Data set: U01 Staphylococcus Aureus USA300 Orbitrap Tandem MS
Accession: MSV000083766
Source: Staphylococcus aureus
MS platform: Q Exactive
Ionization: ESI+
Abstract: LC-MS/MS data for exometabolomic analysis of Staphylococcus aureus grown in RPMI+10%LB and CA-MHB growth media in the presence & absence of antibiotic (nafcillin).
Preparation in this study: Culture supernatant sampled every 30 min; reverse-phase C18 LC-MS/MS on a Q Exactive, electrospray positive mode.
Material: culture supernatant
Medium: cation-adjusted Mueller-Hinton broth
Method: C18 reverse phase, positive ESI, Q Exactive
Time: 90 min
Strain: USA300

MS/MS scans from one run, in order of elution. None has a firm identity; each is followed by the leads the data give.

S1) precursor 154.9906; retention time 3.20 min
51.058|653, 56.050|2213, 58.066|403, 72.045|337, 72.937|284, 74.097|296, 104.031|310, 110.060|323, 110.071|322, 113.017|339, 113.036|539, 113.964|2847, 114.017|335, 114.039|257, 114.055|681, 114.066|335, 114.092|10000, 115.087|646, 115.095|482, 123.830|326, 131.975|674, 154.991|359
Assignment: Probably not a sample metabolite as such: iron adduct ion, FeC4H7N2O+. A better scan would help confirm this. Estimated probability 0.90.

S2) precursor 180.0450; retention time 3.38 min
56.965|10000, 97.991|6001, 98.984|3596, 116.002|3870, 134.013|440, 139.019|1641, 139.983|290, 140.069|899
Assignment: Probably not a sample metabolite as such: calcium adduct ion, CaC6H10N3O+. Estimated probability 0.73.

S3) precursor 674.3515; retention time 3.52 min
70.065|6729 "C4H8N+", 72.081|754 "C4H10N+", 115.087|218, 120.081|400 "C8H10N+", 130.051|222, 136.076|238, 143.118|511 "C7H15N2O+", 147.077|3071 "C5H11N2O3+", 226.118|211, 227.103|764 "C10H15N2O4+", 233.129|1451 "C13H17N2O2+", 244.129|10000 "C10H18N3O4+", 245.133|1113, 261.124|491 "C14H17N2O3+", 504.245|219
Assignment: Tentatively CC(N)C(=O)NC(C(=O)N1CCCC1C(=O)NC(Cc1ccc(O)cc1)C(=O)N1CCCC1C(=O)NC(CCC(N)=O)C(=O)O)C(C)C or a related isomer (C32H47N7O9, [M+H]+). Likely class: Carboxylic acids and derivatives. Estimated probability 0.56.
Chance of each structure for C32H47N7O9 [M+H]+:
- CC(N)C(=O)NC(C(=O)N1CCCC1C(=O)NC(Cc1ccc(O)cc1)C(=O)N1CCCC1C(=O)NC(CCC(N)=O)C(=O)O)C(C)C (0.56)
- none of these (0.44)

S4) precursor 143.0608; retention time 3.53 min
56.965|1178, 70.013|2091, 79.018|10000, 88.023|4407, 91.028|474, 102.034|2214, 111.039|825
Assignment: Low-mass fragments fit 102.034 C7H4N+.

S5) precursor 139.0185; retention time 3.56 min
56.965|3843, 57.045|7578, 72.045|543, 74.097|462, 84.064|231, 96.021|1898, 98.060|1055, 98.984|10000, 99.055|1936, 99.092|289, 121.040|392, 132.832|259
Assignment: Low-mass fragments fit 57.045 C2H5N2+.

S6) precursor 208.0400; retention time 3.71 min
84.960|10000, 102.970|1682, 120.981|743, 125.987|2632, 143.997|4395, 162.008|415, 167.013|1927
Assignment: Probably not a sample metabolite as such: calcium adduct ion, CaC7H10N3O2+. Estimated probability 0.60.

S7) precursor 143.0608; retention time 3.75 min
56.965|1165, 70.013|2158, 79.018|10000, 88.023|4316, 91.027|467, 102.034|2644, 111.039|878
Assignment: Low-mass fragments fit 102.034 C7H4N+.

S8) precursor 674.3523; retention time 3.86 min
58.000|257, 70.065|10000 "C4H8N+", 84.044|604 "C4H6NO+", 86.097|525 "C5H12N+", 91.913|388, 110.071|274, 115.087|423 "C5H11N2O+", 120.045|258, 120.081|2695 "C8H10N+", 129.858|243, 193.938|249, 217.133|1665 "C13H17N2O+", 226.119|1070 "C10H16N3O3+", 245.129|1014 "C14H17N2O2+", 252.939|244, 326.044|240, 333.992|251, 435.413|253, 441.310|262, 521.969|329, 588.668|294, 614.020|256
Assignment: Tentatively CC(C)C(NC(=O)C(CO)NC(=O)C(CCC(N)=O)NC(=O)C1CCCN1C(=O)C1CCCN1C(=O)C(N)Cc1ccccc1)C(=O)O or a related isomer (C32H47N7O9, [M+H]+). Likely class: Polypeptides. Estimated probability 0.67.
Chance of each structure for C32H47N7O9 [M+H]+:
- CC(C)C(NC(=O)C(CO)NC(=O)C(CCC(N)=O)NC(=O)C1CCCN1C(=O)C1CCCN1C(=O)C(N)Cc1ccccc1)C(=O)O (0.67)
- none of these (0.33)

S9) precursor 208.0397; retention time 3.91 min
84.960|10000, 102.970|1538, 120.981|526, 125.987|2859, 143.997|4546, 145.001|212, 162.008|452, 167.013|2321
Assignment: Probably not a sample metabolite as such: calcium adduct ion, CaC7H10N3O2+. Estimated probability 0.60.

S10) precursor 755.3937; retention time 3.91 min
70.065|9849 "C4H8N+", 86.097|837 "C5H12N+", 102.134|485, 151.966|493, 167.081|1094 "C8H11N2O2+", 172.142|491, 183.150|8726 "C10H19N2O+", 184.109|705 "C8H14N3O2+", 195.077|676 "C9H11N2O3+", 201.124|1130 "C9H17N2O3+", 202.175|503, 211.145|3813 "C11H19N2O2+", 212.103|10000 "C9H14N3O3+", 213.107|940, 230.113|651 "C9H16N3O4+", 244.130|596 "C10H18N3O4+", 316.187|4612 "C14H26N3O5+", 385.256|593, 468.412|504, 476.699|538, 527.287|659, 585.940|569
Assignment: Ion C33H55N8O12+, likely [M+H]+ of C33H54N8O12; structure open. Estimated probability 0.83.

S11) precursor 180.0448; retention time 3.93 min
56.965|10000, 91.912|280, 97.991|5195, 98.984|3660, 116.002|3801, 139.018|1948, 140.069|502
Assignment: Probably not a sample metabolite as such: calcium adduct ion, CaC6H10N3O+. Estimated probability 0.73.

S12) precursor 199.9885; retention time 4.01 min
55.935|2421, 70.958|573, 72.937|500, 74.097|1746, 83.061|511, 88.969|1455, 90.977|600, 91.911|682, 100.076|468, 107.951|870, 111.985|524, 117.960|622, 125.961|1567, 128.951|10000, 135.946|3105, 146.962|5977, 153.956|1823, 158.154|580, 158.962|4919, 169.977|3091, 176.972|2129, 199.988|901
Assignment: Reads as inorganic or metal-containing ion. Estimated probability 0.80.

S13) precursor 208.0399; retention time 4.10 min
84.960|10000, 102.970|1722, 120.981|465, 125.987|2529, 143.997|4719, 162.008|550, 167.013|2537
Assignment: Probably not a sample metabolite as such: calcium adduct ion, CaC7H10N3O2+. Estimated probability 0.60.

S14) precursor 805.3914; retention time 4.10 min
70.065|10000 "C4H8N+", 84.045|991 "C4H6NO+", 86.097|821 "C5H12N+", 91.912|1528, 98.060|1335 "C5H8NO+", 101.071|1592 "C4H9N2O+", 104.053|1011 "C4H10NS+", 115.087|1229 "C5H11N2O+", 120.081|989 "C8H10N+", 126.055|991 "C6H8NO2+", 143.923|749, 160.976|767 "CH5O7S+", 195.113|777, 198.124|1078 "C9H16N3O2+", 226.119|1631 "C10H16N3O3+", 229.155|793 "C11H21N2O3+", 251.121|891, 468.395|797, 527.283|3706, 528.286|898, 605.775|837, 793.907|844
Assignment: Ion C37H57N8O10S+, likely [M+H]+ of C37H56N8O10S; structure open. A better scan would help confirm this. Estimated probability 0.89.

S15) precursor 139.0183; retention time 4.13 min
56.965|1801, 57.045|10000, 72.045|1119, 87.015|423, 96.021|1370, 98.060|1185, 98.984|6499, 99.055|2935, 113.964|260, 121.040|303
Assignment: Low-mass fragments fit 57.045 C2H5N2+.

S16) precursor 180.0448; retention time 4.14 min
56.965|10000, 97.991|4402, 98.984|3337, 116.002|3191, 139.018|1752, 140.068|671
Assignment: Probably not a sample metabolite as such: calcium adduct ion, CaC6H10N3O+. Estimated probability 0.73.

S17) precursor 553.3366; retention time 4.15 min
70.065|4937 "C4H8N+", 71.069|225, 86.097|1205 "C5H12N+", 98.060|315, 126.055|651 "C6H8NO2+", 141.103|216, 155.118|367, 167.118|211, 183.113|409 "C9H15N2O2+", 195.114|385, 200.140|1932 "C9H18N3O2+", 201.143|206, 228.134|447 "C10H18N3O3+", 229.155|6172 "C11H21N2O3+", 230.158|753, 325.188|365, 326.208|10000 "C16H28N3O4+", 327.211|2065
Assignment: Tentatively CCC(C)C(NC(=O)C(N)CC(N)=O)C(=O)N1CCCC1C(=O)N1CCCC1C(=O)NC(CC(C)C)C(=O)O or a related isomer (C26H44N6O7, [M+H]+). Likely class: Polypeptides. Estimated probability 0.53.
Chance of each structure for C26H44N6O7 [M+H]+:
- CCC(C)C(NC(=O)C(N)CC(N)=O)C(=O)N1CCCC1C(=O)N1CCCC1C(=O)NC(CC(C)C)C(=O)O (0.30)
- CCC(C)C(NC(=O)C1CCCN1C(=O)C1CCCN1C(=O)C(NC(=O)C(N)CC(N)=O)C(C)CC)C(=O)O (in silico) (0.10)
- none of these (0.60)

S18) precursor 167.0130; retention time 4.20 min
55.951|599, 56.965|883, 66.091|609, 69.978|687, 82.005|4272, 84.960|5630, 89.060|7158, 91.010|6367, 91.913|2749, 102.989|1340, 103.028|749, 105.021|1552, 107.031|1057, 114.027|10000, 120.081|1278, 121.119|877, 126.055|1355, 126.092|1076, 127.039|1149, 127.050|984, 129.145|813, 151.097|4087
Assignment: Unassigned.

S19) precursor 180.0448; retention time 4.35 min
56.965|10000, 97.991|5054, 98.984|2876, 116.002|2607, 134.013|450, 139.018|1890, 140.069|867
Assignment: Probably not a sample metabolite as such: calcium adduct ion, CaC6H10N3O+. Estimated probability 0.73.

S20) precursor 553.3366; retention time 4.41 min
70.065|5020 "C4H8N+", 72.081|260, 86.097|1206 "C5H12N+", 98.060|245, 116.071|355, 126.055|754 "C6H8NO2+", 141.102|220, 155.118|201, 183.114|309, 195.113|379, 200.140|1136 "C9H18N3O2+", 201.124|310, 228.134|276, 229.155|5791 "C11H21N2O3+", 230.159|337, 326.208|10000 "C16H28N3O4+", 327.211|1536, 466.161|236
Assignment: Tentatively CCC(C)C(NC(=O)C(N)CC(N)=O)C(=O)N1CCCC1C(=O)N1CCCC1C(=O)NC(CC(C)C)C(=O)O or a related isomer (C26H44N6O7, [M+H]+). Likely class: Polypeptides. Estimated probability 0.53.
Chance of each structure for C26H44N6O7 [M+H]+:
- CCC(C)C(NC(=O)C(N)CC(N)=O)C(=O)N1CCCC1C(=O)N1CCCC1C(=O)NC(CC(C)C)C(=O)O (0.30)
- CCC(C)C(NC(=O)C1CCCN1C(=O)C1CCCN1C(=O)C(NC(=O)C(N)CC(N)=O)C(C)CC)C(=O)O (in silico) (0.10)
- none of these (0.60)

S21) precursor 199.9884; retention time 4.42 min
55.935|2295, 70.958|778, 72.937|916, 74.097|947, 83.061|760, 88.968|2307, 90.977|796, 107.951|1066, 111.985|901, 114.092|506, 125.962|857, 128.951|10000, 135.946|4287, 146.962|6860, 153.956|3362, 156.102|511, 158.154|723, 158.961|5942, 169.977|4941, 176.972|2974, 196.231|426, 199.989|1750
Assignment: Reads as inorganic or metal-containing ion. Estimated probability 0.80.

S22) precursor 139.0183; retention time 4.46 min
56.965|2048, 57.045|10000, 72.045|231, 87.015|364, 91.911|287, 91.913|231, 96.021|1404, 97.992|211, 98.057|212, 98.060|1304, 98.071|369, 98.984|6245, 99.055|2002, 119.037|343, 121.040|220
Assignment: Low-mass fragments fit 57.045 C2H5N2+.
